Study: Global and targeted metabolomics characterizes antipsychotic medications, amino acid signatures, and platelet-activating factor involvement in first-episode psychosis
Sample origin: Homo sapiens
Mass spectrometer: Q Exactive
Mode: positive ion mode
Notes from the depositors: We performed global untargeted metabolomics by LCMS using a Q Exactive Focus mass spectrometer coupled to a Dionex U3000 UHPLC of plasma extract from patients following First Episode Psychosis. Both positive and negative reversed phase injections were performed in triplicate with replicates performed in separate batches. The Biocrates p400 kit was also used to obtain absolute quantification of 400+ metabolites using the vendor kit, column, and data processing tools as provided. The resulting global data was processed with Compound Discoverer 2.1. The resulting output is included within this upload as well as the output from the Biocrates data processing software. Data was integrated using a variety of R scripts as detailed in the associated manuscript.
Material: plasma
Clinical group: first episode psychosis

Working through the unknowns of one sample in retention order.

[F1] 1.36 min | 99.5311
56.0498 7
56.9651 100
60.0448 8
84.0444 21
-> No confident match or formula.

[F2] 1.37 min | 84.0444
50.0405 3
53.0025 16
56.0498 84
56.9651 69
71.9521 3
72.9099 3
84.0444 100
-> Ion C4H6NO+, likely [M+H]+ of C4H5NO; structure open.
Peak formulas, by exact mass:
  53.0025 C3HO+ (loss of CH5N)
  56.0498 C3H6N+ (loss of CO)
  84.0444 precursor

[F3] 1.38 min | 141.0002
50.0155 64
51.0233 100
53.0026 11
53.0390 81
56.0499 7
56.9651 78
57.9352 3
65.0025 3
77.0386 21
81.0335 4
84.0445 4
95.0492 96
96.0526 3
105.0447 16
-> Likely Benzenesulfonic acid, O=S(=O)(O)c1ccccc1 (C6H6O3S, [M+H-H2O]+). Likely class: Benzene and substituted derivatives.
Peak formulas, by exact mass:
  50.0155 C4H2+•
  51.0233 C4H3+ (loss of C2H2O2S)
  53.0026 C3HO+ (loss of C3H4OS)
  53.0390 C4H5+ (loss of C2O2S)
  77.0386 C6H5+ phenyl
Chance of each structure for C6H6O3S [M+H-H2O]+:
  0.75 Benzenesulfonic acid, O=S(=O)(O)c1ccccc1
  0.25 none of these

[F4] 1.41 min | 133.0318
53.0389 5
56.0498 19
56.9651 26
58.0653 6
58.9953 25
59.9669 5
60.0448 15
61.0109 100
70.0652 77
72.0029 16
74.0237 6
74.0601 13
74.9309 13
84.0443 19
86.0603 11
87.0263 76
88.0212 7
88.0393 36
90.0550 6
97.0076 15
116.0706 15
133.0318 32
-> Mass differences fit CH2O2 to 87.0263. By mass alone: 60.0448 C2H6NO+, 56.0498 C3H6N+.

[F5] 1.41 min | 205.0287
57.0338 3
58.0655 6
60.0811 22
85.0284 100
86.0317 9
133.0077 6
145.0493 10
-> By mass alone: 85.0284 C4H5O2+, 58.0655 C3H8N+. Often a marker: 85.0284 (the acylcarnitine marker); isomers are possible. Formula candidates: C6H9N2O4S+, score 0.10.

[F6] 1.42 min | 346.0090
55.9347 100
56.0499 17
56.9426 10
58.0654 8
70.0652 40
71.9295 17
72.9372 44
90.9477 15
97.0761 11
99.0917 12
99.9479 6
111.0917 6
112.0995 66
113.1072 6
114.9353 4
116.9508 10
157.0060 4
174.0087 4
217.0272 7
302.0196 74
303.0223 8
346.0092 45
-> Reads as iron adduct ion (FeC10H14N2O8+).

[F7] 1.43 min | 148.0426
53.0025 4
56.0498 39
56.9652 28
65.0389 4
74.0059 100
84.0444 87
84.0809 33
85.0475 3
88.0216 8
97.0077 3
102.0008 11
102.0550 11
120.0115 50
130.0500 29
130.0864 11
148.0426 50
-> Best ion formula, uncertain: C5H10NO2S+. Likely class: Carboxylic acids and derivatives.
Peak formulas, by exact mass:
  53.0025 C3HO+ (loss of C2H9NOS)
  56.0498 C3H6N+ (loss of C2H4O2S)
  74.0059 C2H4NS+ (loss of C3H6O2)
  84.0444 C4H6NO+ (loss of CH4OS)
  84.0809 C5H10N+ (loss of O2S)
  88.0216 C3H6NS+ (loss of C2H4O2)
  102.0008 C3H4NOS+ (loss of C2H6O)
  102.0550 C4H8NO2+ (loss of CH2S)
  120.0115 C3H6NO2S+ (loss of C2H4)
  148.0426 precursor

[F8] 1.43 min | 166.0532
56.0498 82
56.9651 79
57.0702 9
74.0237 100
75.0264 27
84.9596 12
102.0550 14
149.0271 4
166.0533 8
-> Likely Methionine sulfoxide, C[S+]([O-])CCC(N)C(=O)O (C5H11NO3S, [M+H]+). Likely class: Carboxylic acids and derivatives.
Peak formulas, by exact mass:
  56.0498 C3H6N+ (loss of C2H6O3S)
  57.0702 C4H9+ (loss of CH3NO3S)
  74.0237 C2H4NO2+ (loss of C3H8OS)
  102.0550 C4H8NO2+ (*CCC(N)C(=O)O)
  149.0271 C5H9O3S+ (loss of NH3)
  166.0533 precursor
Chance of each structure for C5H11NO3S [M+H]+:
  0.88 Methionine sulfoxide, C[S+]([O-])CCC(N)C(=O)O
  0.12 none of these

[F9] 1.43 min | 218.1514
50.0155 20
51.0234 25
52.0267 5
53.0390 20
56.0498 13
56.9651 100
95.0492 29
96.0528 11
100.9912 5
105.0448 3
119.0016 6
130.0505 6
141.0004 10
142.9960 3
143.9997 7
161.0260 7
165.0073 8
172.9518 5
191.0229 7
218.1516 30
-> Best ion formula, uncertain: C12H21NNaO+. Another ion of the same compound would help confirm this.

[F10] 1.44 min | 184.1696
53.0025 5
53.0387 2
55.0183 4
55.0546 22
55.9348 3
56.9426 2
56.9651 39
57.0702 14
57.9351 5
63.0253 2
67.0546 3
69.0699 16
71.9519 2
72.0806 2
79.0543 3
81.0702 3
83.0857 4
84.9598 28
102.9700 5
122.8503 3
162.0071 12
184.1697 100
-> Best ion formula, uncertain: C11H22NO+.

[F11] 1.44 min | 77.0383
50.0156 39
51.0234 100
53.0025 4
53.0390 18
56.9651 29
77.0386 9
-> Best ion formula, uncertain: C6H5+. May be an in-source fragment.
Peak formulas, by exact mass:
  50.0156 C4H2+•
  51.0234 C4H3+ (loss of C2H2)
  77.0386 precursor

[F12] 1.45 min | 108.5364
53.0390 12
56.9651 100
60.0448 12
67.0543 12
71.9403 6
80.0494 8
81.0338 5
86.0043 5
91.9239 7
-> No confident match or formula.

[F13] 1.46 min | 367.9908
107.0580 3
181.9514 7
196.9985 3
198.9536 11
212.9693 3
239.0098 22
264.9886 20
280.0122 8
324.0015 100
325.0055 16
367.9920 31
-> Reads as iron adduct ion (FeC9H14NO11+).

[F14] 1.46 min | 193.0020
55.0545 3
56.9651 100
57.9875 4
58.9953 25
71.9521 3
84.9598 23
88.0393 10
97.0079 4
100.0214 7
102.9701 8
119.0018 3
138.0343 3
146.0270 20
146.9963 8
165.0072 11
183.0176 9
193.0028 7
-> Reads as calcium adduct ion (CaC4H9O6+).

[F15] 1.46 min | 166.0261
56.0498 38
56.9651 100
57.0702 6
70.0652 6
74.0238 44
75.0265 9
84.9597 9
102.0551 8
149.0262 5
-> Reads as calcium adduct ion (CaC2H10N2O4+).

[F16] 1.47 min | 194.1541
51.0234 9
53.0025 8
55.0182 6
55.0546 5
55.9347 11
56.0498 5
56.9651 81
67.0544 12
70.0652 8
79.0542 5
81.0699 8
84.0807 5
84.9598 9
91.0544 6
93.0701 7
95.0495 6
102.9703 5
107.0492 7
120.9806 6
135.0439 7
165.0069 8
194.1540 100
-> Best ion formula, uncertain: C12H20NO+.

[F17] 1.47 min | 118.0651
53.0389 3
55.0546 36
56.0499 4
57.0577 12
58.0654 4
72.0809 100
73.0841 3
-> The ion is C8H8N+. This scan alone may not settle the call. Some main peaks are unassigned, so the spectrum may be mixed.

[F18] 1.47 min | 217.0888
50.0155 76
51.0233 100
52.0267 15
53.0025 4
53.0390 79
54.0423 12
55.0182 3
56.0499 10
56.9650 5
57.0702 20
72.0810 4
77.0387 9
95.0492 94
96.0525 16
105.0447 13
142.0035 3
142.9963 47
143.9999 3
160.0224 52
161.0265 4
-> By mass alone: 57.0702 C4H9+, 53.0390 C4H5+, 51.0233 C4H3+.

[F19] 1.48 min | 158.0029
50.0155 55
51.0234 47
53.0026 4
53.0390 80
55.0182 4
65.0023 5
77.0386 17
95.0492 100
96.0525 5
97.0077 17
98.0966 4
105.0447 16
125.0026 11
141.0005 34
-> No annotation.

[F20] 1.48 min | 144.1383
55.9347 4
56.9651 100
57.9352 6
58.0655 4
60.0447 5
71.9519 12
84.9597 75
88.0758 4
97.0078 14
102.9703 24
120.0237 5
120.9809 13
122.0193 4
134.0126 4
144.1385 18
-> Best ion formula, uncertain: C8H18NO+. The call may need more than this one scan. Some main peaks are unassigned, so the spectrum may be mixed.

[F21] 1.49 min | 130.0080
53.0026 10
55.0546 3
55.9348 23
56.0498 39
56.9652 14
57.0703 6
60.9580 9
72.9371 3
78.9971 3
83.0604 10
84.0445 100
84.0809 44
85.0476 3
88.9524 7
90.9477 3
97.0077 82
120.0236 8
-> Not annotated.

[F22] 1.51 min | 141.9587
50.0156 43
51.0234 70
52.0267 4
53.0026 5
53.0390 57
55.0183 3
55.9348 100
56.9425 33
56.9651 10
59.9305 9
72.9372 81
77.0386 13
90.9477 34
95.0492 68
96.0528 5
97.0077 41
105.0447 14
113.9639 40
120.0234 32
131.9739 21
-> Reads as iron adduct ion (FeC3H4NO2+).
